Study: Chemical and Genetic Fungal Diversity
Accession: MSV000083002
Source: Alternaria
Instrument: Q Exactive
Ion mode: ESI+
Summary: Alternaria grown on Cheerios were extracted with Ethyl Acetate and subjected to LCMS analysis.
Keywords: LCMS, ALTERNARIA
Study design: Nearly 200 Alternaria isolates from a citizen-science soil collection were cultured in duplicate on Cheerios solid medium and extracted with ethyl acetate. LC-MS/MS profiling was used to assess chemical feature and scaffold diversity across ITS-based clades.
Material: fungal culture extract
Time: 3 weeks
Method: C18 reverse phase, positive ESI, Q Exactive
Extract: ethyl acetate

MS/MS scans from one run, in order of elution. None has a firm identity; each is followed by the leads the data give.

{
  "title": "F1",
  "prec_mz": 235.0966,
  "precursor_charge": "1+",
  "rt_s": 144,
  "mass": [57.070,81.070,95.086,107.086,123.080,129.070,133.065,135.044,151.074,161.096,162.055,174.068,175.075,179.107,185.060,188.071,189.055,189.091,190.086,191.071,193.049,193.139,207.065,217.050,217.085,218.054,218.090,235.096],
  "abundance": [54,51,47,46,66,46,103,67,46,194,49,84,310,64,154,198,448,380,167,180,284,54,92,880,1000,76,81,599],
  "ion": ["C4H9+","C6H9+","C7H11+","C8H11+","C8H11O+","C10H9+","C9H9O+","C8H7O2+","","C11H13O+ (C2H2O3 lost)","","","C11H11O2+ (C2H4O2 lost)","C11H15O2+ (C2O2 lost)","C12H9O2+ (CH6O2 lost)","","C11H9O3+ (C2H6O lost)","C12H13O2+ (CH2O2 lost)","","C11H11O3+ (C2H4O lost)","C10H9O4+ (C3H6 lost)","","C11H11O4+ (C2H4 lost)","","C13H13O3+ (H2O lost)","","","precursor"]
}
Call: C13H15O4+; most likely C13H14O4 as [M+H]+. No structure assigned. (p = 0.82)

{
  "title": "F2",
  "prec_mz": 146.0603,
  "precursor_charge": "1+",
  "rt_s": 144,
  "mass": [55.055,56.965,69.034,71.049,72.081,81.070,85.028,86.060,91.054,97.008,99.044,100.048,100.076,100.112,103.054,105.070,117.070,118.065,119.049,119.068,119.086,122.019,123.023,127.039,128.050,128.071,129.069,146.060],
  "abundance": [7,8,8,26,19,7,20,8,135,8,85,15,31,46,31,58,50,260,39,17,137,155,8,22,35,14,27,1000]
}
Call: Ion formula probably C9H8NO+.

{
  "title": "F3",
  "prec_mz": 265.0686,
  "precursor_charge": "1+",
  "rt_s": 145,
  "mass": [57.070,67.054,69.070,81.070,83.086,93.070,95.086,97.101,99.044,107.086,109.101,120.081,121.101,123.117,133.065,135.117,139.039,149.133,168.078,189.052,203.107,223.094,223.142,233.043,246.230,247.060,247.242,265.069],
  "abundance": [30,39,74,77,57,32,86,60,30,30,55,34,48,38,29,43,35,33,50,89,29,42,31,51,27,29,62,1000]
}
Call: Precursor loses CH4O to 233.043. Fragments with one fitting formula: 139.039 C7H7O3+, 109.101 C8H13+, 107.086 C8H11+, 99.044 C5H7O2+, 97.101 C7H13+, 95.086 C7H11+, 93.070 C7H9+, 83.086 C6H11+, 81.070 C6H9+, 69.070 C5H9+, 67.054 C5H7+, 57.070 C4H9+. No formula scored well. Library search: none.

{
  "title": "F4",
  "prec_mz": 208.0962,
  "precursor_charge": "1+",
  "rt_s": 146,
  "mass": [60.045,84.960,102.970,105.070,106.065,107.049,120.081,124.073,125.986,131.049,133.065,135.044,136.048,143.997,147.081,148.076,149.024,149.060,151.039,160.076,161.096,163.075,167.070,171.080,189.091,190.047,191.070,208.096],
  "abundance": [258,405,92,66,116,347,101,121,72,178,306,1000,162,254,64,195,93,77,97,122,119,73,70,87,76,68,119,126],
  "ion": ["C2H6NO+","","","C8H9+","C7H8N+","C7H7O+","C8H10N+ (C3H4O3 lost)","","","C9H7O+ (C2H7NO2 lost)","C9H9O+ (C2H5NO2 lost)","C8H7O2+ (C3H7NO lost)","","","C10H11O+ (CH3NO2 lost)","C9H10NO+ (C2H4O2 lost)","C8H5O3+ (C3H9N lost)","C9H9O2+ (C2H5NO lost)","C8H7O3+ (C3H7N lost)","C10H10NO+ (CH4O2 lost)","","C10H11O2+ (CH3NO lost)","C9H11O3+ (C2H3N lost)","","","","C11H11O3+ (NH3 lost)","precursor"]
}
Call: Tentatively 3-acetamido-3-phenylpropanoic acid, CC(=O)NC(CC(=O)O)c1ccccc1 (C11H13NO3, [M+H]+). A better scan would help confirm this. (p = 0.59).
Chance of each structure for C11H13NO3 [M+H]+: 3-acetamido-3-phenylpropanoic acid, CC(=O)NC(CC(=O)O)c1ccccc1: 0.59; something else: 0.41

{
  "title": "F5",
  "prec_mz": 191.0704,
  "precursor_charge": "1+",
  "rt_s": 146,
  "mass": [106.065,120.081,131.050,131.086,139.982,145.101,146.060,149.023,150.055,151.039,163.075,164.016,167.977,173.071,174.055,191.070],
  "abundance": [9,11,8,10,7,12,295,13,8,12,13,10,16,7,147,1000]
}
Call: Ion formula probably C11H11O3+. May be an in-source fragment.

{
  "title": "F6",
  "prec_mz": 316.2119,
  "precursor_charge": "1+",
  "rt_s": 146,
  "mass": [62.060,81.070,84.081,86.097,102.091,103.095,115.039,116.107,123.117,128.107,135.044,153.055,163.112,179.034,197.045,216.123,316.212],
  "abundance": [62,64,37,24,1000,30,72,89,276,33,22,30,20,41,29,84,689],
  "ion": ["C2H8NO+","C6H9+","","","C5H12NO+","","C5H7O3+","C6H14NO+","C9H15+","","","","","","","C10H18NO4+","precursor"]
}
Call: [M+H]+ of C16H29NO5; a weak lead is COC(=O)CCC(=O)OCCN1C(C)(C)CC(O)CC1(C)C or something close to it. (p = 0.52).
Chance of each structure for C16H29NO5 [M+H]+: COC(=O)CCC(=O)OCCN1C(C)(C)CC(O)CC1(C)C: 0.20; C=C(CC(=O)OC)OOCCN1C(C)(C)CC(O)CC1(C)C: 0.06; COC(=O)CCC(=O)OCCN1C(C)(C)CCC(O)C1(C)C: 0.05; COC(=O)CCC(=O)OC1CC(C)(C)N(CCO)C(C)(C)C1 (in silico): 0.03; something else: 0.66

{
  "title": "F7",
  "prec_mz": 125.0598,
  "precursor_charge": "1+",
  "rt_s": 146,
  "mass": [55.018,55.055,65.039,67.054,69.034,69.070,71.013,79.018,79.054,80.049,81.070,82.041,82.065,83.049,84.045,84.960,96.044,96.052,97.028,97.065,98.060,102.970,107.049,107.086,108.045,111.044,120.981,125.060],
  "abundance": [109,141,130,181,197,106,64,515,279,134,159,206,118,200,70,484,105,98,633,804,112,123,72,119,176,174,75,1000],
  "ion": ["C3H3O+ (C4H6O lost)","C4H7+ (C3H2O2 lost)","C5H5+ (C2H4O2 lost)","C5H7+ (C2H2O2 lost)","C4H5O+ (C3H4O lost)","C5H9+ (C2O2 lost)","C3H3O2+ (C4H6 lost)","C5H3O+ (C2H6O lost)","C6H7+ (CH2O2 lost)","","C6H9+ (CO2 lost)","","","C5H7O+ (C2H2O lost)","","","","","C5H5O2+ (C2H4 lost)","C6H9O+ (CO lost)","","","C7H7O+ (H2O lost)","","","C6H7O2+ (CH2 lost)","","precursor"]
}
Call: C7H9O2+; most likely C7H8O2 as [M+H]+. No structure assigned. (p = 0.76).
Chance of each structure for C7H8O2 [M+H]+: Gastrodigenin, OCc1ccc(O)cc1: 0.06; Methylhydroquinone, Cc1cc(O)ccc1O: 0.04; 3-hydroxybenzyl alcohol, OCc1cccc(O)c1: 0.04; something else: 0.86

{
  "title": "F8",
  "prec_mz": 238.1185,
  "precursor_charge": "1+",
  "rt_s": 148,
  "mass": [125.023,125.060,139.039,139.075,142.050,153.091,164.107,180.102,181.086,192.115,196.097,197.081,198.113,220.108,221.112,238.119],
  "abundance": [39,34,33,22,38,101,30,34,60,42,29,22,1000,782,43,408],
  "ion": ["","","","","","C9H13O2+ (C2H3N3O lost)","","","C10H13O3+ (CH3N3 lost)","","","","C10H16NO3+ (CN2 lost)","C11H14N3O2+ (H2O lost)","","precursor"]
}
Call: Ion formula probably C11H16N3O3+. A better scan would help confirm this. (p = 0.76)

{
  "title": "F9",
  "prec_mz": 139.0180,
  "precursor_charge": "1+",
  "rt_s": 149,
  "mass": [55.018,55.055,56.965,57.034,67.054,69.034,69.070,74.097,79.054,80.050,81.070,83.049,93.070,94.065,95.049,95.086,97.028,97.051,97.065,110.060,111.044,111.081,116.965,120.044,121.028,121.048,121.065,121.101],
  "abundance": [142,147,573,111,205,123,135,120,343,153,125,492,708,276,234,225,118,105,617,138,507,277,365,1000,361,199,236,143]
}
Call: Fragments with one fitting formula: 57.034 C3H5O+, 55.055 C4H7+. No formula scored well. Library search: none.

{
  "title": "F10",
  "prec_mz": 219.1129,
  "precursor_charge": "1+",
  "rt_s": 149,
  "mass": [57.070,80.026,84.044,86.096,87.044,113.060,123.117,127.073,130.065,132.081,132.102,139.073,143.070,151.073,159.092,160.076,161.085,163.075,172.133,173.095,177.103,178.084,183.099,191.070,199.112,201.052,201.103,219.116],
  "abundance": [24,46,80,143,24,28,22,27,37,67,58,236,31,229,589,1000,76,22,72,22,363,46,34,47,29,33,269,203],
  "ion": ["","","C4H6NO+","","","","","","","C9H10N+ (C3H5NO2 lost)","","","","","C10H11N2+ (C2H4O2 lost)","C10H10NO+ (C2H5NO lost)","","","","","C10H13N2O+ (C2H2O lost)","","","","","","C12H13N2O+ (H2O lost)",""]
}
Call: C12H15N2O2+; most likely C12H14N2O2 as [M+H]+. No structure assigned. Class: Indoles and derivatives. (p = 0.83)

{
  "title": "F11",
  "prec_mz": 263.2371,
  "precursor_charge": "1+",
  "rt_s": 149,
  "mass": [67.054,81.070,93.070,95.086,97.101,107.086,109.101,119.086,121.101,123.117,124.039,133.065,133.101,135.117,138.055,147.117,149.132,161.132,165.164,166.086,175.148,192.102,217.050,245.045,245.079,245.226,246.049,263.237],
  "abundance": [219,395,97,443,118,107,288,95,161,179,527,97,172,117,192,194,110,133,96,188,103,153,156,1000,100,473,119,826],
  "ion": ["C5H7+","C6H9+","C7H9+","C7H11+","C7H13+","C8H11+","C8H13+","C9H11+","C9H13+","C9H15+","","","C10H13+","C10H15+","","C11H15+","C11H17+","C12H17+","C12H21+ (C6H10O lost)","","C13H19+ (C5H12O lost)","","","","","C18H29+ (H2O lost)","","precursor"]
}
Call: The ion is C18H31O+. (p = 1.00)

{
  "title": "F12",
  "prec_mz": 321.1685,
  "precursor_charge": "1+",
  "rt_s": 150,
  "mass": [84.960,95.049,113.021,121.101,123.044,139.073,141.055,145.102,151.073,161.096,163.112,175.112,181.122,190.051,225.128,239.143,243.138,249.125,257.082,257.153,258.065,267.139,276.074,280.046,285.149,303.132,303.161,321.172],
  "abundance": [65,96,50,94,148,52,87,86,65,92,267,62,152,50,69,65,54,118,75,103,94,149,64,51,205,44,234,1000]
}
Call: Precursor loses CH2O2 + H2O to 257.153. Fragments with one fitting formula: 163.112 C11H15O+, 145.102 C11H13+, 141.055 C7H9O3+, 123.044 C7H7O2+, 121.101 C9H13+, 95.049 C6H7O+. No formula scored well. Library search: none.

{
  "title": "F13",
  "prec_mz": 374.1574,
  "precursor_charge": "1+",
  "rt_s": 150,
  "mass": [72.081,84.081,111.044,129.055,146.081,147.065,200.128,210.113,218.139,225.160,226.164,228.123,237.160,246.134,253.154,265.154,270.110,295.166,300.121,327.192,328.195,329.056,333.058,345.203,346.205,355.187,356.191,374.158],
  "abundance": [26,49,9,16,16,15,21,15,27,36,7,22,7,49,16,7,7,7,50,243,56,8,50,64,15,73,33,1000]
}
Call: Ion formula probably C18H25NNaO6+. A better scan would help confirm this.

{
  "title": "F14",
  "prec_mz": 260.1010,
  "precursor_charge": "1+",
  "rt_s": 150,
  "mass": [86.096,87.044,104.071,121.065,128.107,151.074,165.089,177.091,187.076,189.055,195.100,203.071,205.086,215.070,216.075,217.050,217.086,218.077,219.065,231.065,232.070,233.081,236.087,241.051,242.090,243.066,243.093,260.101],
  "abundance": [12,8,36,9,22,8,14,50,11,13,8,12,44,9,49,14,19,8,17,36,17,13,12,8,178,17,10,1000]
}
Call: Precursor loses H2O to 242.090. Fragments with one fitting formula: 128.107 C7H14NO+, 104.071 C4H10NO2+, 86.096 C5H12N+. Candidate ion formulas, none certain: C11H15N3NaO3+ (53% of fragment height); C6H19N3O6P+ (34% of fragment height). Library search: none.

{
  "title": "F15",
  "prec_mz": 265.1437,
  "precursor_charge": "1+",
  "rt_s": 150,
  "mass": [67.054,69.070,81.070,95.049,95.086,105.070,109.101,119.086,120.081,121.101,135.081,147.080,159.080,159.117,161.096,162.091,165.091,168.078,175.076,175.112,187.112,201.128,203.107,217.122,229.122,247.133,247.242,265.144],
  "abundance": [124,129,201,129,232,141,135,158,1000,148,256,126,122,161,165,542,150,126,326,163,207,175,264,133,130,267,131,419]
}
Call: Precursor loses H2O to 247.133, 2 H2O to 229.122, CH2O2 + H2O to 201.128, C6H10O4 to 119.086. Fragments with one fitting formula: 159.117 C12H15+, 135.081 C9H11O+, 121.101 C9H13+, 120.081 C8H10N+, 119.086 C9H11+, 109.101 C8H13+, 105.070 C8H9+, 95.086 C7H11+, 95.049 C6H7O+, 81.070 C6H9+, 69.070 C5H9+, 67.054 C5H7+. No formula scored well. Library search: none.
